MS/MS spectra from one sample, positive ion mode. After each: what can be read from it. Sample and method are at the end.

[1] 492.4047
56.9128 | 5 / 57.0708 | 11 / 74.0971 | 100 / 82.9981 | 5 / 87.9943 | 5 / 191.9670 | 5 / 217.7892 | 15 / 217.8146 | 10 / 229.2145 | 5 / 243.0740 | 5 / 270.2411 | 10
Candidate ion formulas, none certain: C30H54NO4+ (score 0.34, explains 33%). Small ions: 74.0971 C4H12N+. Eluted at 710 s.

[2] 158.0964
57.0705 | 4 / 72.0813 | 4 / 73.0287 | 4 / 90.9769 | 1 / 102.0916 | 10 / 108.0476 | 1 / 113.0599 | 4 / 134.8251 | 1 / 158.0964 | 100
Ion formula probably C11H12N+. Possibly formed in the source. Eluted at 711 s.

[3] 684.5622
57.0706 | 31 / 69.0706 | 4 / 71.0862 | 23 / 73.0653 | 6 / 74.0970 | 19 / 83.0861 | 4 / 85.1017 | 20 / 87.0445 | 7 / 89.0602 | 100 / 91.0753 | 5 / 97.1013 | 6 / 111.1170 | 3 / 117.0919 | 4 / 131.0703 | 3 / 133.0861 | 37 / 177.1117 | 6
Tentatively CCCCCCCCCCCCCCCCCCOCCOCCOCCOCCOCCOCCOCCOCCOCCO or a related isomer (C36H74O10, [M+NH4]+). (p = 0.54). Eluted at 712 s.
Structure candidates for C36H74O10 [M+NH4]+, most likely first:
CCCCCCCCCCCCCCCCCCOCCOCCOCCOCCOCCOCCOCCOCCOCCO: 54%
other: 46%
Fragment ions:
57.0706: C4H9+
71.0862: C5H11+
73.0653: C4H9O+
83.0861: C6H11+
85.1017: C6H13+
87.0445: C4H7O2+
91.0753: C4H11O2+
97.1013: C7H13+
117.0919: C6H13O2+

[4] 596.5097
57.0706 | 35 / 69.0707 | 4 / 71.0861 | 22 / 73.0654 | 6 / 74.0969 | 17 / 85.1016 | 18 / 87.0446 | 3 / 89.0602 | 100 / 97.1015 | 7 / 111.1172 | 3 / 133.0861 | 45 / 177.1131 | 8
Ion C32H70NO8+, likely [M+NH4]+ of C32H66O8; structure open. (p = 0.85). Eluted at 714 s.
Structure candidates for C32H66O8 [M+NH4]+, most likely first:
CCCCCCCCCCCCCCCCCCOCCOCCOCCOCCOCCOCCOCCO: 49%
other: 51%
Fragment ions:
57.0706: C4H9+
71.0861: C5H11+
73.0654: C4H9O+
85.1016: C6H13+
97.1015: C7H13+

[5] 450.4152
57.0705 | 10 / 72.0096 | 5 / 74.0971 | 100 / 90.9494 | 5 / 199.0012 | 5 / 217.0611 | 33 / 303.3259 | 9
Small ions: 74.0971 C4H12N+, 57.0705 C4H9+. Eluted at 716 s.

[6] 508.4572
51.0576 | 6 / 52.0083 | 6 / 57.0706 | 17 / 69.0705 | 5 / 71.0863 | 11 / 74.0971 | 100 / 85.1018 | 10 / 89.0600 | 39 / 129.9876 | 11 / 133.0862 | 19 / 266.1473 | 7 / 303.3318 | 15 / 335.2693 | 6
Ion formula C28H62NO6+; adduct and structure open. Class: Organooxygen compounds. This scan alone may not settle the call. (p = 0.95). Eluted at 717 s.
Fragment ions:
57.0706: C4H9+
69.0705: C5H9+
71.0863: C5H11+
85.1018: C6H13+

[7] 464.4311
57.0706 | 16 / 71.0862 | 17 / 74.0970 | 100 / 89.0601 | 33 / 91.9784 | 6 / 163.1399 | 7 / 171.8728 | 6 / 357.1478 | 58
Ion formula C26H58NO5+; adduct and structure open. Class: Organooxygen compounds. This scan alone may not settle the call. (p = 0.94). Eluted at 717 s.
Fragment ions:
57.0706: C4H9+
71.0862: C5H11+

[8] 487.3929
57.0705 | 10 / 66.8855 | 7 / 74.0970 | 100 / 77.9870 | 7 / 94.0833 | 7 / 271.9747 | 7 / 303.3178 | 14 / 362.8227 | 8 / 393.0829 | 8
Candidate ion formulas, none certain: C27H55N2O3S+ (score 0.20, explains 40%). Small ions: 74.0970 C4H12N+, 57.0705 C4H9+. Eluted at 718 s.

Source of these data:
Source given for the study: environmental samples
Acquired on: Q Exactive HF
Study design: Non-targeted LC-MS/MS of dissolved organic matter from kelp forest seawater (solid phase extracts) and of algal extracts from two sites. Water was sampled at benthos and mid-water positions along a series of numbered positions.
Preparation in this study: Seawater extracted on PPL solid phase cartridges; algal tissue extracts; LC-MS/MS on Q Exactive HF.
Material: seawater dissolved organic matter
Setting: kelp forest site 1
Extract: PPL solid phase extraction
Water position: Mid_water
Project: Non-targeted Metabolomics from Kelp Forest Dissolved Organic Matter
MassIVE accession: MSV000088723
